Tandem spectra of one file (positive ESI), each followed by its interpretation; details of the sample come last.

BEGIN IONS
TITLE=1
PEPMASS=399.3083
311.293 19 C20H39O2+
312.296 4
399.308 100 C21H44NaO5+ precursor
END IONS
Tentatively 2-[2-[2-(2-tridecan-7-yloxyethoxy)ethoxy]ethoxy]ethanol, CCCCCCC(CCCCCC)OCCOCCOCCOCCO or a related isomer (C21H44O5, [M+Na]+). This ion alone may not settle the call. RT = 551 s

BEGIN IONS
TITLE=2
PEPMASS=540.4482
133.085 100
134.087 19
177.112 71
197.225 34 C14H29+
221.139 17
239.146 17
285.277 22 C18H37O2+
327.201 34 C14H31O8+
329.305 15
523.416 28 C28H59O8+
END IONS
Ion C28H62NO8+, likely [M+NH4]+ of C28H58O8; structure open. A better scan would help confirm this. RT = 576 s.
Candidates for C28H58O8 [M+NH4]+, with the chance of each: CCCCCCCCCCCCCCOCCOCCOCCOCCOCCOCCOCCO (36%); none of these (64%)

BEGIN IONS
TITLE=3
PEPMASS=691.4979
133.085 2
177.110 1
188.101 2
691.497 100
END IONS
Ion C35H72NaO11+, likely [M+Na]+ of C35H72O11; structure open. This ion alone may not settle the call. RT = 596 s

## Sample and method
Source given for the study: Homo sapiens
MS platform: maXis
This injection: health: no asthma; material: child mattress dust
Project: Mattress Dust
Repository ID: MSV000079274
